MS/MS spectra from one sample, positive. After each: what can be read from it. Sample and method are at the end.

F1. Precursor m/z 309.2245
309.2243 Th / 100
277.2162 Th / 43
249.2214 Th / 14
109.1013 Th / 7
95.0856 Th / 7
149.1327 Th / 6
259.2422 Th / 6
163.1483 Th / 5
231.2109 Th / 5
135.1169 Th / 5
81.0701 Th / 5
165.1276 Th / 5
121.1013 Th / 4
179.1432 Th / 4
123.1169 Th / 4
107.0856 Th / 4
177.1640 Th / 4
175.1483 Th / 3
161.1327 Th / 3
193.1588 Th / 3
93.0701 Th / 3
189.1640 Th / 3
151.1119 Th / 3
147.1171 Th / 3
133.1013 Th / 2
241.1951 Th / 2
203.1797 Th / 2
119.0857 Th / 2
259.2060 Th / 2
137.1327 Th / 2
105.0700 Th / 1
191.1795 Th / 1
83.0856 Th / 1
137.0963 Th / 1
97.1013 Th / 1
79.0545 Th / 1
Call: Small ions: 165.1276 C11H17O+, 163.1483 C12H19+, 149.1327 C11H17+, 135.1169 C10H15+, 121.1013 C9H13+, 109.1013 C8H13+, 95.0856 C7H11+, 81.0701 C6H9+. RT 645 s.

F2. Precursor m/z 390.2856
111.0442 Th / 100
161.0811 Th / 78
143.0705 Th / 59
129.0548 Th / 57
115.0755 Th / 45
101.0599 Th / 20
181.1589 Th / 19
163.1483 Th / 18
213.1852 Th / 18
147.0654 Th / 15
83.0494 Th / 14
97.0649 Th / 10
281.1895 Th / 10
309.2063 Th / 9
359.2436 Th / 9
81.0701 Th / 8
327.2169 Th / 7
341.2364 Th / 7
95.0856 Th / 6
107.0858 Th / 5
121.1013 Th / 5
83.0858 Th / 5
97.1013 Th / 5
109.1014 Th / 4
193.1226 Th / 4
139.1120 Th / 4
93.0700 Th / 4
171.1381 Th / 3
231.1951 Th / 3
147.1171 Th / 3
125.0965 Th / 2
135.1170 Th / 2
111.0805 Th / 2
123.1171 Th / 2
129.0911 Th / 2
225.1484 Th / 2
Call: Small ions: 163.1483 C12H19+, 161.0811 C7H13O4+, 147.0654 C6H11O4+, 143.0705 C7H11O3+, 129.0548 C6H9O3+, 115.0755 C6H11O2+, 111.0442 C6H7O2+, 101.0599 C5H9O2+. RT 647 s.

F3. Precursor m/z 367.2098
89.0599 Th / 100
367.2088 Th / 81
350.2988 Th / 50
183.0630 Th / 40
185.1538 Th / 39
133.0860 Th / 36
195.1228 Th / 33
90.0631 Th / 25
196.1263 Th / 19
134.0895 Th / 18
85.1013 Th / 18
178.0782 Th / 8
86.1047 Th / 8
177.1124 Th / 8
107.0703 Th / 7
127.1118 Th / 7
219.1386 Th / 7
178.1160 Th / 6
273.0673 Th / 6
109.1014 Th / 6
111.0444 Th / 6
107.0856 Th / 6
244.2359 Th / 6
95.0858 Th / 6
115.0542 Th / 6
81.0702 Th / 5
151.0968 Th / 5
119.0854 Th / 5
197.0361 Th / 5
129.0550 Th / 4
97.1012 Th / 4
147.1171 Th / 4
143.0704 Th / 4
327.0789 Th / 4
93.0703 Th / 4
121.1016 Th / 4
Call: Small ions: 133.0860 C6H13O3+, 127.1118 C8H15O+, 111.0444 C6H7O2+, 109.1014 C8H13+, 107.0856 C8H11+, 107.0703 C4H11O3+, 89.0599 C4H9O2+, 85.1013 C6H13+. Often a marker: 133.0860 (polyethylene glycol unit), 89.0599 (polyethylene glycol unit); isomers are possible. RT 639 s.

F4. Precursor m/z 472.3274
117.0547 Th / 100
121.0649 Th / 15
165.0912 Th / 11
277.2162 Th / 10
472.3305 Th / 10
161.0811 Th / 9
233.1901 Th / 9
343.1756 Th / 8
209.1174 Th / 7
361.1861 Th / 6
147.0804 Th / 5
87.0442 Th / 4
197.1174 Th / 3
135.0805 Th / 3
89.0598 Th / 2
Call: Small ions: 161.0811 C7H13O4+, 121.0649 C8H9O+, 117.0547 C5H9O3+. RT 644 s.

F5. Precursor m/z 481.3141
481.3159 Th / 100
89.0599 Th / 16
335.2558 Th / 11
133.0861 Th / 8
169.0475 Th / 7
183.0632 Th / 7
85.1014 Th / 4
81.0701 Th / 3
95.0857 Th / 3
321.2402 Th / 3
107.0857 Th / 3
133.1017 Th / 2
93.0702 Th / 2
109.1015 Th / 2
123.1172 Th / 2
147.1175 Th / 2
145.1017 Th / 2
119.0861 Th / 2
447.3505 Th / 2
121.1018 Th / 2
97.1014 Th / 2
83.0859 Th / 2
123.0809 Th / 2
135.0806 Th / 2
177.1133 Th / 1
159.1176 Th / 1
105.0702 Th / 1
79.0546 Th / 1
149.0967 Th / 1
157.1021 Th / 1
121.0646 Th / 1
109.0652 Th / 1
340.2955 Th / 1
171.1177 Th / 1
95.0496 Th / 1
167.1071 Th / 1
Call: Small ions: 133.1017 C10H13+, 133.0861 C6H13O3+, 107.0857 C8H11+, 95.0857 C7H11+, 93.0702 C7H9+, 89.0599 C4H9O2+, 85.1014 C6H13+, 81.0701 C6H9+. Often a marker: 133.0861 (polyethylene glycol unit), 89.0599 (polyethylene glycol unit); isomers are possible. RT 637 s.

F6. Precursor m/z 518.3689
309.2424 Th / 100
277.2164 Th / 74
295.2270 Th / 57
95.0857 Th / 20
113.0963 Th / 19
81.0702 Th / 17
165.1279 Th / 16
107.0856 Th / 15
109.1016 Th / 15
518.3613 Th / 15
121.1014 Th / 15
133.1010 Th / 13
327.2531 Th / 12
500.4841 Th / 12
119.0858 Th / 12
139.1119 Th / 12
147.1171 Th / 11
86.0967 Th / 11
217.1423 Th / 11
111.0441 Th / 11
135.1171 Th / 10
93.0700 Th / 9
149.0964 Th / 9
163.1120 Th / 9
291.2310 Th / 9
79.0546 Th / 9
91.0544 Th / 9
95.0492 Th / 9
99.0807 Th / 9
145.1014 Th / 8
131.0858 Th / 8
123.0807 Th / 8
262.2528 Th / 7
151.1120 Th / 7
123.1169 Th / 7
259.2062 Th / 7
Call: Small ions: 165.1279 C11H17O+, 133.1010 C10H13+, 121.1014 C9H13+, 113.0963 C7H13O+, 109.1016 C8H13+, 107.0856 C8H11+, 95.0857 C7H11+, 81.0702 C6H9+. RT 635 s.

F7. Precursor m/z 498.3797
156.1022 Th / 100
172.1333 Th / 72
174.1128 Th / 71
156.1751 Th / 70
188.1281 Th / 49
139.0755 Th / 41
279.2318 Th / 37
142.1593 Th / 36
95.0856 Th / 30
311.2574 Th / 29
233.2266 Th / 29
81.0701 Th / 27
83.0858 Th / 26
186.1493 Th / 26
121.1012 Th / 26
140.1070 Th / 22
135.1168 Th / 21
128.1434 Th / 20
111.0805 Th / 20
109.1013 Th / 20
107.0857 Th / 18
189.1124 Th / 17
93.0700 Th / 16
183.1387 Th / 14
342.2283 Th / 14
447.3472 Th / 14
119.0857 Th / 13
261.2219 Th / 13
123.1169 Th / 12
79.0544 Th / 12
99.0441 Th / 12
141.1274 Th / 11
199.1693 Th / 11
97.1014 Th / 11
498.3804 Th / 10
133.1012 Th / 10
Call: Small ions: 174.1128 C8H16NO3+, 172.1333 C9H18NO2+, 156.1751 C10H22N+, 156.1022 C8H14NO2+, 142.1593 C9H20N+, 95.0856 C7H11+, 83.0858 C6H11+, 81.0701 C6H9+. RT 646 s.

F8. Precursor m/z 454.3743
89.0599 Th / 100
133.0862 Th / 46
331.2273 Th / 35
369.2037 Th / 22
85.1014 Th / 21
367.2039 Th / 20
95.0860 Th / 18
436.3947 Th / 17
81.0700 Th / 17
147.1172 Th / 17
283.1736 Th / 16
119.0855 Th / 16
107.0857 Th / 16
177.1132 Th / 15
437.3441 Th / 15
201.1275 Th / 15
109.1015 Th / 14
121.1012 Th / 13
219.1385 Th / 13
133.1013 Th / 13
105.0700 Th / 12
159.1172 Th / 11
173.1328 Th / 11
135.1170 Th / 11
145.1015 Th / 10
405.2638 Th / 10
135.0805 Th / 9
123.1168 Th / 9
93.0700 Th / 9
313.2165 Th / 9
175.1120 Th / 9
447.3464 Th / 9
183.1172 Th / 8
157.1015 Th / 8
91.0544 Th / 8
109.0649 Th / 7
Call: Small ions: 147.1172 C11H15+, 133.0862 C6H13O3+, 119.0855 C9H11+, 107.0857 C8H11+, 95.0860 C7H11+, 89.0599 C4H9O2+, 85.1014 C6H13+, 81.0700 C6H9+. Often a marker: 133.0862 (polyethylene glycol unit), 89.0599 (polyethylene glycol unit); isomers are possible. RT 639 s.

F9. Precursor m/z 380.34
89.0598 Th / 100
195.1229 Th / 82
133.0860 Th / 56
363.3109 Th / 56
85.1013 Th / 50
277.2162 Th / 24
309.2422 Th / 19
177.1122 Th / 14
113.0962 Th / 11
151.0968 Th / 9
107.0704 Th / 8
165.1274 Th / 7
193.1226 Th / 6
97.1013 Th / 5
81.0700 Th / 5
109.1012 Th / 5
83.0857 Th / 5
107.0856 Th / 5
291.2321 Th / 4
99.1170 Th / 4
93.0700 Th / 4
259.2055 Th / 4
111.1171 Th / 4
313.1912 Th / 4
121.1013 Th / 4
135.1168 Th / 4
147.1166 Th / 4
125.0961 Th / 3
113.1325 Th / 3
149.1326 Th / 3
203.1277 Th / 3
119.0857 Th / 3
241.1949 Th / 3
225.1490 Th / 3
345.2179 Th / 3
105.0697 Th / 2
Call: Small ions: 165.1274 C11H17O+, 151.0968 C6H15O4+, 133.0860 C6H13O3+, 113.0962 C7H13O+, 107.0704 C4H11O3+, 97.1013 C7H13+, 89.0598 C4H9O2+, 85.1013 C6H13+. Often a marker: 133.0860 (polyethylene glycol unit), 89.0598 (polyethylene glycol unit); isomers are possible. RT 641 s.

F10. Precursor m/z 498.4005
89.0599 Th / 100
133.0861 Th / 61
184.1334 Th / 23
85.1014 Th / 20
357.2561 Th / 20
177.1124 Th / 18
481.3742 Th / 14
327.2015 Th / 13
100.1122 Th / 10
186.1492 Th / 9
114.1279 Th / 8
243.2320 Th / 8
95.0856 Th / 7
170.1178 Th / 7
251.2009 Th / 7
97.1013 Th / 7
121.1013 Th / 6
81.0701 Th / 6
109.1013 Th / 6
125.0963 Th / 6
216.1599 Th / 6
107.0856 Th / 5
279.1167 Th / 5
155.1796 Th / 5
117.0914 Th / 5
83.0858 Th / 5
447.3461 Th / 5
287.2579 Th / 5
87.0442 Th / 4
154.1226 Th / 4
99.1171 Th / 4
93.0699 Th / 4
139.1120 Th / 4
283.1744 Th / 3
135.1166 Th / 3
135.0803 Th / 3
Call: Small ions: 170.1178 C9H16NO2+, 133.0861 C6H13O3+, 114.1279 C7H16N+, 100.1122 C6H14N+, 97.1013 C7H13+, 95.0856 C7H11+, 89.0599 C4H9O2+, 85.1014 C6H13+. Often a marker: 133.0861 (polyethylene glycol unit), 89.0599 (polyethylene glycol unit); isomers are possible. RT 637 s.

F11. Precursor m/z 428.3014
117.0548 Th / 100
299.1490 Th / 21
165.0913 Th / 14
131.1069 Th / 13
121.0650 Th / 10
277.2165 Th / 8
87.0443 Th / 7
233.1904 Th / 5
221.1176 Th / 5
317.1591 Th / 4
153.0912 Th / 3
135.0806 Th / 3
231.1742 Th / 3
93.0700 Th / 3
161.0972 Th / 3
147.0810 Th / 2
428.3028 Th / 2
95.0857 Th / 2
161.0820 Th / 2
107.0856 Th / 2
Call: Small ions: 131.1069 C7H15O2+, 121.0650 C8H9O+, 117.0548 C5H9O3+, 87.0443 C4H7O2+. RT 647 s.

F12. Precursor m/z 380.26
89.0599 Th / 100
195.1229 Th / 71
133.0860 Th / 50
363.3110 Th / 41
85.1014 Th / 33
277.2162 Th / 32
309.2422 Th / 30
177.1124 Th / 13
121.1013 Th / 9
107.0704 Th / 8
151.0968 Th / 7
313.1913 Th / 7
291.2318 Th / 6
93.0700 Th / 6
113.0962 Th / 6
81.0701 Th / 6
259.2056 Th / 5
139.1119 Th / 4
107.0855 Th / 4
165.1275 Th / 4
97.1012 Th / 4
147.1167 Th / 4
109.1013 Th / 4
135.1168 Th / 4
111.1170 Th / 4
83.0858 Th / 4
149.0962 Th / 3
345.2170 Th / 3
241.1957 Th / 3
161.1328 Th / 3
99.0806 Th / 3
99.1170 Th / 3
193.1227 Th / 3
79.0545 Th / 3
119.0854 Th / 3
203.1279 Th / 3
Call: Small ions: 151.0968 C6H15O4+, 133.0860 C6H13O3+, 121.1013 C9H13+, 113.0962 C7H13O+, 107.0704 C4H11O3+, 93.0700 C7H9+, 89.0599 C4H9O2+, 85.1014 C6H13+. Often a marker: 133.0860 (polyethylene glycol unit), 89.0599 (polyethylene glycol unit); isomers are possible. RT 644 s.

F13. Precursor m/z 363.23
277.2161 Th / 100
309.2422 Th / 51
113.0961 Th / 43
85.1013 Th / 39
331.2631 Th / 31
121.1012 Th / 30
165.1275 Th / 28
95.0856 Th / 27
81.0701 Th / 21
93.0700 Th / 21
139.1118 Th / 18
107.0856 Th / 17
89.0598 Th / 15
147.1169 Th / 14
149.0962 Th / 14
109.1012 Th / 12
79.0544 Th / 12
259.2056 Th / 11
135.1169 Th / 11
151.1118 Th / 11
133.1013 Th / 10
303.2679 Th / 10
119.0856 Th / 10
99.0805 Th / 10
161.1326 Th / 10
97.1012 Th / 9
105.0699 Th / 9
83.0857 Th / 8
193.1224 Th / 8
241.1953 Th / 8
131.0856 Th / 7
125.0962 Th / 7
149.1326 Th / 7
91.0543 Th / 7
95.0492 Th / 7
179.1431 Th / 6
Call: Small ions: 165.1275 C11H17O+, 139.1118 C9H15O+, 121.1012 C9H13+, 113.0961 C7H13O+, 95.0856 C7H11+, 93.0700 C7H9+, 85.1013 C6H13+, 81.0701 C6H9+. RT 640 s.

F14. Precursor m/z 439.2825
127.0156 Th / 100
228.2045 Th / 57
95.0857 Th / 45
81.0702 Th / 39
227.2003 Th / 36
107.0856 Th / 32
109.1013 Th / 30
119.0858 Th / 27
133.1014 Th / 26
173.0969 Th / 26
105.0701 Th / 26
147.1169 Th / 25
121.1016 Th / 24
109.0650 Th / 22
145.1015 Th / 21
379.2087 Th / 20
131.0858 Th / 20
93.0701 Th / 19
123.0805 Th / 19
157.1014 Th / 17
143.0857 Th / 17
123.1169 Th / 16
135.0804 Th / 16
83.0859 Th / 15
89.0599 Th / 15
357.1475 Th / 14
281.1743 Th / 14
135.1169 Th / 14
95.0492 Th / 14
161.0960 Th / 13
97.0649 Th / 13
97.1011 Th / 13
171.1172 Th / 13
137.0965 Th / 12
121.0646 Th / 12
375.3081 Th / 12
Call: Small ions: 147.1169 C11H15+, 133.1014 C10H13+, 119.0858 C9H11+, 109.1013 C8H13+, 107.0856 C8H11+, 105.0701 C8H9+, 95.0857 C7H11+, 81.0702 C6H9+. RT 638 s.

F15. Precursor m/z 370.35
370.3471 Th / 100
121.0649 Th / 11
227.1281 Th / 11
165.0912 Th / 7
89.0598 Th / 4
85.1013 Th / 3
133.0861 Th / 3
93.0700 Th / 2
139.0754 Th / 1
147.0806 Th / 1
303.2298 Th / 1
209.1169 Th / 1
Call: Small ions: 133.0861 C6H13O3+, 121.0649 C8H9O+, 93.0700 C7H9+, 89.0598 C4H9O2+, 85.1013 C6H13+. Often a marker: 133.0861 (polyethylene glycol unit), 89.0598 (polyethylene glycol unit); isomers are possible. RT 645 s.

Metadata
Source given for the study: environmental samples
Acquired on: Q Exactive
This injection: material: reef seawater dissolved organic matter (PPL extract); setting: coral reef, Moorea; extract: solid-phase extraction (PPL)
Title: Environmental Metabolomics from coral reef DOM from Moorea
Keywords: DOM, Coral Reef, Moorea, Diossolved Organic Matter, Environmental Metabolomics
